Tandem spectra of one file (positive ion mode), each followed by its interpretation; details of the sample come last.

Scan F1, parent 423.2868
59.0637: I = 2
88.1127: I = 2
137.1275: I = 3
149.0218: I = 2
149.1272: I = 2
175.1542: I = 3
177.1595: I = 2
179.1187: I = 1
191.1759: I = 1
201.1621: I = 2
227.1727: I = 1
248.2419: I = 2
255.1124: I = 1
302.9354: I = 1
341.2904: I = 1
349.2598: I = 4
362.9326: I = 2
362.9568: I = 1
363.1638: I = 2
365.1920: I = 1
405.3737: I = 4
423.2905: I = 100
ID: Best ion formula, uncertain: C23H44KO4+. This ion alone may not settle the call. tR 3.8 min.

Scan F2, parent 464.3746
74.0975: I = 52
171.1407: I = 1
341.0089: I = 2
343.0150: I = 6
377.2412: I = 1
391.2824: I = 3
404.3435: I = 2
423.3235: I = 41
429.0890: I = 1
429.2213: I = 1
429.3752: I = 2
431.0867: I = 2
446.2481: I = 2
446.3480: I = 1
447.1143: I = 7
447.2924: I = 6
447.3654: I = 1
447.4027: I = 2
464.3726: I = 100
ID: Best ion formula, uncertain: C28H50NO4+. This scan alone may not settle the call. tR 3.8 min.

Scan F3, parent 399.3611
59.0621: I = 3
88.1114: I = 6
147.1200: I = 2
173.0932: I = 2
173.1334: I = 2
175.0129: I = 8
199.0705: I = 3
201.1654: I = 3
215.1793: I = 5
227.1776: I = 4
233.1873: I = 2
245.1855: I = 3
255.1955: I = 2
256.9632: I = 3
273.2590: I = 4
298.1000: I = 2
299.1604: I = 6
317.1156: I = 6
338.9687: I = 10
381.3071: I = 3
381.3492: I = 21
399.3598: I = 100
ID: Best ion formula, uncertain: C28H47O+. tR 3.9 min.

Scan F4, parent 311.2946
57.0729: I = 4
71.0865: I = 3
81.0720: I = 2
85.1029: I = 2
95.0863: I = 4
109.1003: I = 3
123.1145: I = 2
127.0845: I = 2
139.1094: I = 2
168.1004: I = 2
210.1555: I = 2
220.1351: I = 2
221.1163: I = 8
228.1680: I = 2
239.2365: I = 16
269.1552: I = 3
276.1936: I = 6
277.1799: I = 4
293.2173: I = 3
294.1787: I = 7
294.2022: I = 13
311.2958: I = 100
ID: Best ion formula, uncertain: C20H39O2+. This scan alone may not settle the call. tR 4.0 min.

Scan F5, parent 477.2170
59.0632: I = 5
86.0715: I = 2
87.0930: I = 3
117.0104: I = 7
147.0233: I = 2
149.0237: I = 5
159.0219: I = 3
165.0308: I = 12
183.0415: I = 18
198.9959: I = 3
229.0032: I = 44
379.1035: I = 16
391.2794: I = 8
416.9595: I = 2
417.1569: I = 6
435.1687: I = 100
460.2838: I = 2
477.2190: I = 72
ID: Best ion formula, uncertain: C22H39O7P2+. tR 4.0 min.
Peak assignments: m/z 477.2190 precursor; m/z 435.1687 C19H33O7P2+ (C3H6 lost); m/z 417.1569 C19H31O6P2+ (C3H8O lost); m/z 165.0308 C5H10O4P+; m/z 149.0237 C8H5O3+

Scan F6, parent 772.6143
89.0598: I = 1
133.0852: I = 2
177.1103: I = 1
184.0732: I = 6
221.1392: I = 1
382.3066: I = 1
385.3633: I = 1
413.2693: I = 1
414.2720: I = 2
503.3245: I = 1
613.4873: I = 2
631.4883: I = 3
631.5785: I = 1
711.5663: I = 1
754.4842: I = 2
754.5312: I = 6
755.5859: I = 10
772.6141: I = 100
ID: Precursor loses NH3 to 755.5859. Small ions: 89.0598 C4H9O2+. tR 4.1 min.

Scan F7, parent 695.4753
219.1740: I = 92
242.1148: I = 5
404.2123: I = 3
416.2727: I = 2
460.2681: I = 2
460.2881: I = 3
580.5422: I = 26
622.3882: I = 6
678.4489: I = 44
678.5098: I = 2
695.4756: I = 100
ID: Best ion formula, uncertain: C40H63N4O6+. tR 4.1 min.
Peak assignments: m/z 695.4756 precursor; m/z 678.4489 C40H60N3O6+ (NH3 lost); m/z 622.3882 C36H52N3O6+ (C4H11N lost); m/z 219.1740 C15H23O+

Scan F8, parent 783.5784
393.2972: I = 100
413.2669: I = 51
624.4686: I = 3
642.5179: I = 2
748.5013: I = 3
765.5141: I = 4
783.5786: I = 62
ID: Likely formula C46H80O8 ([M+Na]+, ion C46H80NaO8+). tR 4.1 min.

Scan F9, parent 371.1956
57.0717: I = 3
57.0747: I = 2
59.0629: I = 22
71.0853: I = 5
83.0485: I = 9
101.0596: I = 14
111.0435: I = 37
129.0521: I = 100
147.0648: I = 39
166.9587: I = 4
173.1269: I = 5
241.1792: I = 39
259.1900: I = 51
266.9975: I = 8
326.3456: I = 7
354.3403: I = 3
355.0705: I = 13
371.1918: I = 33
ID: Formula candidates: C17H33NaO5P+ 0.10. tR 4.2 min.

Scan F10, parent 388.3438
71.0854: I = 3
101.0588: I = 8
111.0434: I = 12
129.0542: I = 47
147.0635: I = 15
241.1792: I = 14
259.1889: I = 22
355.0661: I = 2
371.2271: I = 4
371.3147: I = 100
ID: Likely Di(2-ethylhexyl) adipate, CCCCC(CC)COC(=O)CCCCC(=O)OCC(CC)CCCC (C22H42O4, [M+NH4]+). Class: Fatty Acyls. tR 4.3 min.
Structure candidates for C22H42O4 [M+NH4]+, most likely first: Di(2-ethylhexyl) adipate, CCCCC(CC)COC(=O)CCCCC(=O)OCC(CC)CCCC (85%); Dioctyl adipate, CCCCCCCCOC(=O)CCCCC(=O)OCCCCCCCC (7%); other (8%)
Peak assignments: m/z 371.3147 C22H43O4+ (NH3 lost); m/z 259.1889 C14H27O4+ (piece *OC(=O)CCCCC(=O)OCC(CC)CCCC); m/z 129.0542 C6H9O3+; m/z 111.0434 C6H7O2+; m/z 101.0588 C5H9O2+

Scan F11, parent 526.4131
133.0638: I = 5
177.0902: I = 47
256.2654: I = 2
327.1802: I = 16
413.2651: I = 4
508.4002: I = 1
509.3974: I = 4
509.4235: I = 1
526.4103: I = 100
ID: Formula candidates: C30H56NO6+ 0.62. If right, neutral C30H55NO6, [M+H]+. Under C30H56NO6+: peaks explained: 327.1802 C17H27O6+, 177.0902 C11H13O2+, 133.0638 C9H9O+. tR 4.3 min.

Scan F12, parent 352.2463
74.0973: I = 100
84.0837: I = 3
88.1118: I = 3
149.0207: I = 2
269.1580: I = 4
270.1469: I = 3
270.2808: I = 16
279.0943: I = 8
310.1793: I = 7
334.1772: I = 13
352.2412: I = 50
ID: Formula candidates: C20H34NO4+ 0.14. Small ions: 74.0973 C4H12N+. tR 4.3 min.

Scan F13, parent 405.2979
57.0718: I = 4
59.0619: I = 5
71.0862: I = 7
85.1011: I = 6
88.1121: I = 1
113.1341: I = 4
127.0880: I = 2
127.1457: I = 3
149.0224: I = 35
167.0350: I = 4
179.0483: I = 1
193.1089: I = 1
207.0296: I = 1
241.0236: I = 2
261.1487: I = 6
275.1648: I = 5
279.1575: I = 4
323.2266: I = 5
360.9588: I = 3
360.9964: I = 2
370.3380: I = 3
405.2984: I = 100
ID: Likely formula C25H40O4 ([M+H]+, ion C25H41O4+). tR 4.4 min.
Structure candidates for C25H40O4 [M+H]+, most likely first: 2-O-(6-methylheptyl) 1-O-nonyl benzene-1,2-dicarboxylate, CCCCCCCCCOC(=O)c1ccccc1C(=O)OCCCCCC(C)C (9%); CC(C)CCCCCCOC(=O)c1ccccc1C(=O)OCCCCCC(C)C (7%); 2-(15-methylhexadecoxycarbonyl)benzoic acid, CC(C)CCCCCCCCCCCCCCOC(=O)c1ccccc1C(=O)O (6%); 2-(14-methylhexadecoxycarbonyl)benzoic acid, CCC(C)CCCCCCCCCCCCCOC(=O)c1ccccc1C(=O)O (5%); other (73%)
Peak assignments: m/z 405.2984 precursor; m/z 279.1575 C16H23O4+; m/z 275.1648 C17H23O3+; m/z 261.1487 C16H21O3+; m/z 167.0350 C8H7O4+; m/z 149.0224 C8H5O3+; m/z 85.1011 C6H13+; m/z 71.0862 C5H11+

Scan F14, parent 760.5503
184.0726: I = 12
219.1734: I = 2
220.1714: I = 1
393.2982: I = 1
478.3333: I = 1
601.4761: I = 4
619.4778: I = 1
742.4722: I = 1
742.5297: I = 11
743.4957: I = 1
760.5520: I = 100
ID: Best ion formula, uncertain: C41H79NO9P+. This scan alone may not settle the call. tR 4.4 min.
Peak assignments: m/z 760.5520 precursor; m/z 601.4761 C38H66O3P+; m/z 393.2982 C24H41O4+; m/z 219.1734 C15H23O+; m/z 184.0726 C5H15NO4P+

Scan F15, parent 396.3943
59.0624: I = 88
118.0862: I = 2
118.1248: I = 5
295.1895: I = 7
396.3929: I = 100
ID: Best ion formula, uncertain: C24H50N3O+. This ion alone may not settle the call. tR 4.6 min.

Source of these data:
Species: Homo sapiens
Study design: Lipidomics of HuH-7_Lok liver cell lines with stable overexpression or shRNA knockdown of NAFLD-associated genes such as PNPLA3, GCKR, PPP1R3B and TM6SF2. All cells were loaded with oleate-BSA before collection. The design compares modified lines with vector or non-targeting controls.
Dose: 200 µM oleate for 24 h
Genotype: PNPLA3 I148M variant overexpression
Treatment: BSA-oleate
Strain: HuH-7_Lok
Material: HuH-7_Lok liver cell line cells
Medium: delipidated serum DMEM
Title: Metabolomics Workbench ST000679 - GNPS - Functional genomics study on Non Alcoholic fatty liver disease (NAFLD) - part II
Repository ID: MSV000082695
